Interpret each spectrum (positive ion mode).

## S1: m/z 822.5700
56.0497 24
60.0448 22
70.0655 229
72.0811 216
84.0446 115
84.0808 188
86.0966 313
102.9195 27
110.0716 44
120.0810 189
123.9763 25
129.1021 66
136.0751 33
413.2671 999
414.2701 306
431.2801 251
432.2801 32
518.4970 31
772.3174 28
Fragments with one fitting formula: 120.0810 C8H10N+, 86.0966 C5H12N+, 84.0808 C5H10N+, 84.0446 C4H6NO+, 72.0811 C4H10N+, 70.0655 C4H8N+. Often a marker: 120.0810 (phenylalanine immonium), 86.0966 (leucine or isoleucine immonium), 84.0808 (lysine or pipecolate immonium); isomers are possible. Retention 5.3 min.

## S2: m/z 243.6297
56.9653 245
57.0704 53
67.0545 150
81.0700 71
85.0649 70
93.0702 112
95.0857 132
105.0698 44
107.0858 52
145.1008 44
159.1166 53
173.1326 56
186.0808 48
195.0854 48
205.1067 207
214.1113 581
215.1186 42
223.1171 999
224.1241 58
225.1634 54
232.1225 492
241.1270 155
Not annotated. Retention 4.8 min.

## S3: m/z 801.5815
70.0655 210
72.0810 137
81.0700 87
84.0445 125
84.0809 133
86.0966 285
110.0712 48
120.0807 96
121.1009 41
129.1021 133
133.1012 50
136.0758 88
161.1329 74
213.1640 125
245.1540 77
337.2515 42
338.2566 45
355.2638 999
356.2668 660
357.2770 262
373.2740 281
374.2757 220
Fragments with one fitting formula: 161.1329 C12H17+, 136.0758 C8H10NO+, 129.1021 C6H13N2O+, 120.0807 C8H10N+, 86.0966 C5H12N+, 84.0809 C5H10N+, 84.0445 C4H6NO+, 81.0700 C6H9+, 72.0810 C4H10N+, 70.0655 C4H8N+. Often a marker: 86.0966 (leucine or isoleucine immonium), 70.0655 (proline immonium); isomers are possible. Retention 5.1 min.

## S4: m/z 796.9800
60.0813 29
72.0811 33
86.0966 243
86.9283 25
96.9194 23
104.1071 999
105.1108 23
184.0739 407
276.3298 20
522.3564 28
Fragments with one fitting formula: 104.1071 C5H14NO+, 86.0966 C5H12N+. Often a marker: 104.1071 (choline); isomers are possible. Retention 6.3 min.

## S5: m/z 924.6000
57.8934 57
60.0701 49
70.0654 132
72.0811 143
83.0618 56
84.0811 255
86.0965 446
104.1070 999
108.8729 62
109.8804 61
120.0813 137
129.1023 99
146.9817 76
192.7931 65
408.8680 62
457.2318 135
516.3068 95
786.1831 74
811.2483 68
Fragments with one fitting formula: 129.1023 C6H13N2O+, 120.0813 C8H10N+, 104.1070 C5H14NO+, 86.0965 C5H12N+, 84.0811 C5H10N+, 72.0811 C4H10N+, 70.0654 C4H8N+. Often a marker: 104.1070 (choline), 86.0965 (leucine or isoleucine immonium), 84.0811 (lysine or pipecolate immonium); isomers are possible. Retention 5.8 min.

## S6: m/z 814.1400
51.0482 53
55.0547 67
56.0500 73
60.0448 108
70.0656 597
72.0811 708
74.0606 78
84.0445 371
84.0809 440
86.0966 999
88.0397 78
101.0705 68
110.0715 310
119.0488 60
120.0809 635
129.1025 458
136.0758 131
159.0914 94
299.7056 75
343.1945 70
Fragments with one fitting formula: 159.0914 C10H11N2+, 136.0758 C8H10NO+, 129.1025 C6H13N2O+, 120.0809 C8H10N+, 110.0715 C5H8N3+, 101.0705 C4H9N2O+, 88.0397 C3H6NO2+, 86.0966 C5H12N+, 84.0809 C5H10N+, 84.0445 C4H6NO+, 74.0606 C3H8NO+, 72.0811 C4H10N+, 70.0656 C4H8N+, 60.0448 C2H6NO+, 56.0500 C3H6N+, 55.0547 C4H7+. Often a marker: 120.0809 (phenylalanine immonium), 110.0715 (histidine immonium), 86.0966 (leucine or isoleucine immonium); isomers are possible. Retention 5.2 min.

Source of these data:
Source: Mus musculus
Mass spectrometer: Q Exactive
This injection: extract: methanol-water (1:1); material: jejunum; method: reverse phase C18, positive ESI, Q Exactive
Data set: ABX 3D Mouse Plates 1-16
Tags: 3DMouse
